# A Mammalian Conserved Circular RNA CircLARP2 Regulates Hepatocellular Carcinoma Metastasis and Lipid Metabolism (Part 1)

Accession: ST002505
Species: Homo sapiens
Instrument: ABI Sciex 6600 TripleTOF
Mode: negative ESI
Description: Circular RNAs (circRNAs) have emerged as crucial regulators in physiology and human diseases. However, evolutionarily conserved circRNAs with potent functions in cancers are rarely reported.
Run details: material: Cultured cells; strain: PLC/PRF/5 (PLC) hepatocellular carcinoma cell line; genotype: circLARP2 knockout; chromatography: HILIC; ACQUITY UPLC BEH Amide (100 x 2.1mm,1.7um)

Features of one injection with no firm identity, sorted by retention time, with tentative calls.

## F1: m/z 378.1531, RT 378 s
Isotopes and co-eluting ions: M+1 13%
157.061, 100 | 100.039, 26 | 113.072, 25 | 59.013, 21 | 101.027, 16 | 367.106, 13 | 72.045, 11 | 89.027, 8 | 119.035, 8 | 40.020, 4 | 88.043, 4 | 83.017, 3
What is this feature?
Tentative composition C14H24N3O9-.
Chance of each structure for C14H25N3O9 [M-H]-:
CC(=O)NC1C(OCC(N)C(=O)NC(C)C(=O)O)OC(CO)C(O)C1O (in silico): 0.09
CC(=O)NC1C(OCC(NC(=O)C(C)N)C(=O)O)OC(CO)C(O)C1O (in silico): 0.04
something else: 0.87

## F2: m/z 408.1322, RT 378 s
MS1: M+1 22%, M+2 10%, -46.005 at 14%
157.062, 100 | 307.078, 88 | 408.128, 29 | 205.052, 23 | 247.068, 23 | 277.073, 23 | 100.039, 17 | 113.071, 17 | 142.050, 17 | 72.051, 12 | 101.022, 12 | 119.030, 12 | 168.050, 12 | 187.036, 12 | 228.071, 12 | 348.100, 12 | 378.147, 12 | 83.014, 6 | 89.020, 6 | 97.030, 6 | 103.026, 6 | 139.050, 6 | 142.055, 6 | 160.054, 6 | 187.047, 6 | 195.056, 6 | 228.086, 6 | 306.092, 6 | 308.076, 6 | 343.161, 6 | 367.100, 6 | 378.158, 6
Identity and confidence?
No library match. No formula scored well. Neutral losses: C6H12O6 to 228.071, C8H13NO5 to 205.052. Small ions: 83.014 C4H3O2-.

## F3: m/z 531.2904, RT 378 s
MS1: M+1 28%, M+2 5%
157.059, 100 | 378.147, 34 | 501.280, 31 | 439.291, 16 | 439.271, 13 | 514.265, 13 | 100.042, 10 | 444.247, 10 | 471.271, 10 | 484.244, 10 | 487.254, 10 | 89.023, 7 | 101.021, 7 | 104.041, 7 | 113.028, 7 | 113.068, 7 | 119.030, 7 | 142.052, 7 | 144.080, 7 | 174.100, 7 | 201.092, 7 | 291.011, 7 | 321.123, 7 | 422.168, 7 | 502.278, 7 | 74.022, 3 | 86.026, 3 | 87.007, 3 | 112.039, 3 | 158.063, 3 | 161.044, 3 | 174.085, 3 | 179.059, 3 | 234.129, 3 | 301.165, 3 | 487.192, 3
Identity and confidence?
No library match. No formula scored well. Neutral losses: NH3 to 514.265, CH2O to 501.280. Small ions: 100.042 C4H6NO2-, 89.023 C3H5O3-.

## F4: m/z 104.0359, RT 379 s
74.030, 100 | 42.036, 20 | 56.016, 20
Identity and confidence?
Composition C3H6NO3-; not identified further. This scan alone may not settle the call. Much of the strong signal is not assigned to this ion.

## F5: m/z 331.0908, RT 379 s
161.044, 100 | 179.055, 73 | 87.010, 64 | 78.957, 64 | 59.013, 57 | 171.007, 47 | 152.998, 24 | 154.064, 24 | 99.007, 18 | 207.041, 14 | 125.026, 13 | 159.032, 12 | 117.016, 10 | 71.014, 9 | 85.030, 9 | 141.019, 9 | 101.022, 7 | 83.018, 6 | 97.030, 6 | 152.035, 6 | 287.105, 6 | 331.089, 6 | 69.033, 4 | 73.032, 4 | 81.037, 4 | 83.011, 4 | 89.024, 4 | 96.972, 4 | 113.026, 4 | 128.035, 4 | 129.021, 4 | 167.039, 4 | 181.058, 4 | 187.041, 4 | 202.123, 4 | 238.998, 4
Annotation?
Tentatively Glutamyltyrosine, NC(CCC(=O)NC(Cc1ccc(O)cc1)C(=O)O)C(=O)O (C14H18N2O6, [M+Na-2H]-). Likely class: Carboxylic acids and derivatives. Another ion of the same compound would help confirm this. The spectrum may be mixed.

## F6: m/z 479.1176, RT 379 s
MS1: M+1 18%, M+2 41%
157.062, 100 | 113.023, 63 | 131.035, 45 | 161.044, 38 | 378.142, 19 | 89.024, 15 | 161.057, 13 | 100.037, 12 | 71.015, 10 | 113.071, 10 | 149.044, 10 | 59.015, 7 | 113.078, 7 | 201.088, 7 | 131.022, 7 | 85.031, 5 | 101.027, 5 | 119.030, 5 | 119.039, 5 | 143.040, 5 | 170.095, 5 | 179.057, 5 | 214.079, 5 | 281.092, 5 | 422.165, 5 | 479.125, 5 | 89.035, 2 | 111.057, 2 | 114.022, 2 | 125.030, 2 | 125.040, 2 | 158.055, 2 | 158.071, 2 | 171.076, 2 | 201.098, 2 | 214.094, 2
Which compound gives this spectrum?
Tentative composition C16H28ClO14-. Another ion of the same compound would help confirm this.

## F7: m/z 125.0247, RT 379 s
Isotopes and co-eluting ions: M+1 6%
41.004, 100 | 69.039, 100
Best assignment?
Composition C6H5O3-; not identified further. This scan alone may not settle the call.

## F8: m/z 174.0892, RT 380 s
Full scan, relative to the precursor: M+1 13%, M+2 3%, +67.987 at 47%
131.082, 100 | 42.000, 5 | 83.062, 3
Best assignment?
Likely Citrulline, NC(=O)NCCCC(N)C(=O)O (C6H13N3O3, [M-H]-).
Chance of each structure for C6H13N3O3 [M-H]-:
Citrulline, NC(=O)NCCCC(N)C(=O)O: 0.85
something else: 0.15

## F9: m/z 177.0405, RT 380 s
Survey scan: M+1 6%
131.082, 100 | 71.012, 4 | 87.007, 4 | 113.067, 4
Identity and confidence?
Tentative composition C6H9O6-. Much of the strong signal is not assigned to this ion.

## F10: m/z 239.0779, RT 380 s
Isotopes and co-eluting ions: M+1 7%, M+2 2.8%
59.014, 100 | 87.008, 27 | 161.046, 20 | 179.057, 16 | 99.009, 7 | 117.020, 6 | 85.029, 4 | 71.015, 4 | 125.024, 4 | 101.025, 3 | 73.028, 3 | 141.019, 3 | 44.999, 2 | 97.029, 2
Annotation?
Likely myo-Inositol, OC1C(O)C(O)C(O)C(O)C1O or a close isomer (C6H12O6, [M+CH3COO]-).
Chance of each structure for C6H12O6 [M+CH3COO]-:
myo-Inositol, OC1C(O)C(O)C(O)C(O)C1O: 0.71
something else: 0.29

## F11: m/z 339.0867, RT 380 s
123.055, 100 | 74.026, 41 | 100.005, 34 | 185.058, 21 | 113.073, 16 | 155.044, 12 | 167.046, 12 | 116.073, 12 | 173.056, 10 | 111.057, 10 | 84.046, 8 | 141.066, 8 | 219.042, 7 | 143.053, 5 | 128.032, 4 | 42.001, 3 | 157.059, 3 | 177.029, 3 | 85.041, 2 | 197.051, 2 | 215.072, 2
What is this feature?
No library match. Candidate ion formulas, none certain: C11H19N2O8S- 0.23. Small ions: 116.073 C5H10NO2-, 113.073 C5H9N2O-, 111.057 C5H7N2O-, 100.005 C3H2NO3-, 84.046 C4H6NO-, 74.026 C2H4NO2-.

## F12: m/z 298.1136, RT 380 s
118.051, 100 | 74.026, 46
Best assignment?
C10H20NO9-; most likely C9H19NO7 as [M+HCOO]-. No structure assigned.
Chance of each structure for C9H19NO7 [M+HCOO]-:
CC(O)C(N)C(=O)OCC(O)C(O)C(O)CO (in silico): 0.16
something else: 0.84

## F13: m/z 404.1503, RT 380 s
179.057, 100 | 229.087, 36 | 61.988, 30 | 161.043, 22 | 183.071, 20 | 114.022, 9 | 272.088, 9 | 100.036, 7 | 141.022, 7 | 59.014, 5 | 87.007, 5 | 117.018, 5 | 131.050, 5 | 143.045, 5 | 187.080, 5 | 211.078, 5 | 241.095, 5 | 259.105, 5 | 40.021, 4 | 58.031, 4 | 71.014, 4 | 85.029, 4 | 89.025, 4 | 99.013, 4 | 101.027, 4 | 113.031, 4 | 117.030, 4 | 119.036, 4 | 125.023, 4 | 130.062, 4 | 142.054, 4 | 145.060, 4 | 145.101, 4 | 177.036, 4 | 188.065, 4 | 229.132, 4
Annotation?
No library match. Candidate ion formulas, none certain: C16H26N3O7S- 0.10. Small ions: 87.007 C3H3O3-, 59.014 C2H3O2-.

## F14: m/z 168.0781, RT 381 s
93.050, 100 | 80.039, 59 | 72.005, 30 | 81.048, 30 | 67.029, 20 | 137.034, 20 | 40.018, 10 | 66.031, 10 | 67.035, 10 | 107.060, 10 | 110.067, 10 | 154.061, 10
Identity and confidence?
Main product ions: 137.034 C6H5N2O2-, 107.060 C6H7N2-, 67.029 C3H3N2-, 40.018 C2H2N-. C7H10N3O2-; most likely C7H11N3O2 as [M-H]-. No structure assigned. Much of the strong signal is not assigned to this ion.

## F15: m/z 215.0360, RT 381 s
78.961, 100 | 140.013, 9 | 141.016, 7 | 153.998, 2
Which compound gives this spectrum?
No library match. Candidate ion formulas, none certain: C7H8ClN4O2- 0.09.

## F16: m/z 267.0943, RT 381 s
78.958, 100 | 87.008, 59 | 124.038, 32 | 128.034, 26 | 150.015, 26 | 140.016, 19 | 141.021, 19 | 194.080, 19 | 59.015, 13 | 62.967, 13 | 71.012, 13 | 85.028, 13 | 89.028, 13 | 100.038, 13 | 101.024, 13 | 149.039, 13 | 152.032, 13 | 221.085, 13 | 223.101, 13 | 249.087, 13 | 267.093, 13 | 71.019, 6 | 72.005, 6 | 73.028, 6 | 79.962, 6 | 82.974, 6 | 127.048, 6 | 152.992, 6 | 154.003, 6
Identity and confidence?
C10H16N2NaO5-; most likely C10H18N2O5 as [M+Na-2H]-. No structure assigned. Another ion of the same compound would help confirm this.
